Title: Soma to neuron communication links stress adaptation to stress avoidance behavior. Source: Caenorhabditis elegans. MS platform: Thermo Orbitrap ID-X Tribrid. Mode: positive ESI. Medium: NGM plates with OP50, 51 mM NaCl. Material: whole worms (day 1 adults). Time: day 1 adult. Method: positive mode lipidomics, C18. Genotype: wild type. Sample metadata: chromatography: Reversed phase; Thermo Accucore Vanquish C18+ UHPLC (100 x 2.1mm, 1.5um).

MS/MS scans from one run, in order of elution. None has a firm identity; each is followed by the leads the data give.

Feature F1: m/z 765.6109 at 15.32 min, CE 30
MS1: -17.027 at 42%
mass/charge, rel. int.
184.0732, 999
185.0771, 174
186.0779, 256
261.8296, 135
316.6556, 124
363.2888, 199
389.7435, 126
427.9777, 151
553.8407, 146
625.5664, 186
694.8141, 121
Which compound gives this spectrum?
Ion C41H86N2O8P+, likely [M+NH4]+ of C41H82NO8P; structure open.
Peak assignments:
  184.0732 C5H15NO4P+
  363.2888 C23H39O3+
  625.5664 C39H78O3P+

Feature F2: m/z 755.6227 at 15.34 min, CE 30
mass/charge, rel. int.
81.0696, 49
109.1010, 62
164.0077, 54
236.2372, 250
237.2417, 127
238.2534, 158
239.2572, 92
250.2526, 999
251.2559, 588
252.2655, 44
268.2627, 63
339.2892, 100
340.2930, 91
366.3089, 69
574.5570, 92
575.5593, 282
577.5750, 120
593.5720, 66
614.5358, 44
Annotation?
Ion formula C44H84NO8+; adduct and structure open. What was isolated is the M+1 isotope of that ion. The spectrum may be mixed.

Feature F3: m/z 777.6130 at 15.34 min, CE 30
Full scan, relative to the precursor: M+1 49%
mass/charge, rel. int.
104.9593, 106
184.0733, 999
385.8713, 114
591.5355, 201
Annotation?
Tentatively the lipid PC 34:1 (C42H82NO8P, [M+NH4]+). This scan alone may not settle the call.
Peak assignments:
  184.0733 C5H15NO4P+

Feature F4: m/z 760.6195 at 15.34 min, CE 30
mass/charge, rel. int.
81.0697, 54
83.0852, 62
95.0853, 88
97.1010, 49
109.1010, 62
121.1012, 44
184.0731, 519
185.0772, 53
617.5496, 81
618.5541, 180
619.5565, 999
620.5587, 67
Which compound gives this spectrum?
Ion C43H87NO7P+, likely [M+H]+ of C43H86NO7P; structure open. The spectrum may be mixed.
Peak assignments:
  81.0697 C6H9+
  83.0852 C6H11+
  95.0853 C7H11+
  97.1010 C7H13+
  109.1010 C8H13+
  121.1012 C9H13+
  184.0731 C5H15NO4P+
  617.5496 C40H73O4+

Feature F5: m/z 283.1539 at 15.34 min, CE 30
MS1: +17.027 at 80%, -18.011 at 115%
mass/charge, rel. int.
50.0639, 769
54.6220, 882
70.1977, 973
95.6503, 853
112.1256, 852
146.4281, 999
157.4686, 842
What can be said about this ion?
Tentative composition C15H23O5+. This ion alone may not settle the call. Much of the strong signal is not assigned to this ion.

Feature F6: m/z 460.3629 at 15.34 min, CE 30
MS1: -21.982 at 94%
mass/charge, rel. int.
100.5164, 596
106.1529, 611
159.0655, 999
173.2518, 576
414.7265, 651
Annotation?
Tentative composition C25H50NO6+. This scan alone may not settle the call. Much of the strong signal is not assigned to this ion.

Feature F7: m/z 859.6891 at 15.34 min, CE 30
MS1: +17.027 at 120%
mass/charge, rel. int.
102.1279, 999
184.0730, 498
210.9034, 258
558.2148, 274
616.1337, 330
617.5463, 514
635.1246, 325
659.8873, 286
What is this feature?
Ion C48H96N2O8P+, likely [M+NH4]+ of C48H92NO8P; structure open.

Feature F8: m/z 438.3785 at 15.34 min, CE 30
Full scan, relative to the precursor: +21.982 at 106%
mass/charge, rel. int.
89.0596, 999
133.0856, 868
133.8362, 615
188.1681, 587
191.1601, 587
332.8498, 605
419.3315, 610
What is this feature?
Tentative composition C23H52NO6+. This scan alone may not settle the call. Much of the strong signal is not assigned to this ion.

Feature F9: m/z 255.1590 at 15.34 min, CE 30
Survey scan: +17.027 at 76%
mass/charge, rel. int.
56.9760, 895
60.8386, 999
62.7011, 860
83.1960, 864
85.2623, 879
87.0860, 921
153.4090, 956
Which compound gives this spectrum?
Tentative composition C14H23O4+. This scan alone may not settle the call. Much of the strong signal is not assigned to this ion.

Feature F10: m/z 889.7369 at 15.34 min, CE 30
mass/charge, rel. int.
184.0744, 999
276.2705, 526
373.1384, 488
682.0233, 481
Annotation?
Likely the lipid PC 42:1 (C50H98NO8P, [M+NH4]+).

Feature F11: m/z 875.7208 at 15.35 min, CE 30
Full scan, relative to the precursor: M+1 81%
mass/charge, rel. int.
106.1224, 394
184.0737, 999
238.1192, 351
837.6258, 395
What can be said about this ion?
Ion C49H100N2O8P+, likely [M+NH4]+ of C49H96NO8P; structure open.
Peak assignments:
  184.0737 C5H15NO4P+
  238.1192 C9H21NO4P+

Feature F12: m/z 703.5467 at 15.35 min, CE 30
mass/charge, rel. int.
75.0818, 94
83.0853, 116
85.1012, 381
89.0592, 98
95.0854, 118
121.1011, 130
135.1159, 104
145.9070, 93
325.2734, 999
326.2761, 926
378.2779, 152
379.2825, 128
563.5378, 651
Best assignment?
Tentative composition C39H77NO7P+. What was isolated is the M+1 isotope of that ion.

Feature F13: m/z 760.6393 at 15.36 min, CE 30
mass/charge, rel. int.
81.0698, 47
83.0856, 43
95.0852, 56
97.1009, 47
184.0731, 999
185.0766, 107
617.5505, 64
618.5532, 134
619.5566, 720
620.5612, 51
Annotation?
Likely the lipid SM 38:1;O2 (C43H87N2O6P, [M+H]+). What was isolated is the M+1 isotope of that ion. The spectrum may be mixed.

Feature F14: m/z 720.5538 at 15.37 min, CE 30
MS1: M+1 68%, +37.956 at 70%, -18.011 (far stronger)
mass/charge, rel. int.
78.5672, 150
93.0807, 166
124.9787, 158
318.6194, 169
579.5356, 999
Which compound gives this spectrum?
Ion formula C39H79NO8P+; adduct and structure open.

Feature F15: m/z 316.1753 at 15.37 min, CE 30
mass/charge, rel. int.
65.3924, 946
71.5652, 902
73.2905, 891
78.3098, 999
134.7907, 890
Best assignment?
Tentative composition C15H26NO6+. This ion alone may not settle the call. Much of the strong signal is not assigned to this ion. The spectrum may be mixed.

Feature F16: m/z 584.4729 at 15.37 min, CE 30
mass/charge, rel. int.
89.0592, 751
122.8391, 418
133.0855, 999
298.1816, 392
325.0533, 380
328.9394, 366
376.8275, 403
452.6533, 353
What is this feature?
Ion C30H66NO9+, likely [M+NH4]+ of C30H62O9; structure open.

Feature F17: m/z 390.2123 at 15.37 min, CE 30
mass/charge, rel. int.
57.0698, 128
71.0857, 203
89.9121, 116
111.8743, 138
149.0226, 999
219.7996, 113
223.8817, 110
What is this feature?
Low-mass fragments fit 149.0226 C8H5O3+, 71.0857 C5H11+, 57.0698 C4H9+. Possible markers: 149.0226 (phthalate). No formula scored well. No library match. The spectrum may be mixed.

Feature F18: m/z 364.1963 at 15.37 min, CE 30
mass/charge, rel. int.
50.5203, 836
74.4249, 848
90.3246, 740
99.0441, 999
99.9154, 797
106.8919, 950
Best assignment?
[M+NH4]+ of C16H26O8; best candidate, uncertain: C=CC(=O)OCCOCCOCCOCCOCCOC(=O)C=C. Much of the strong signal is not assigned to this ion. The spectrum may be mixed.

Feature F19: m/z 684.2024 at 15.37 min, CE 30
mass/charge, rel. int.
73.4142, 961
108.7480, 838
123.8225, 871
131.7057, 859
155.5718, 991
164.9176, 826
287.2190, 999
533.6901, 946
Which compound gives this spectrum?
Reads as siloxane background ion. This scan alone may not settle the call.
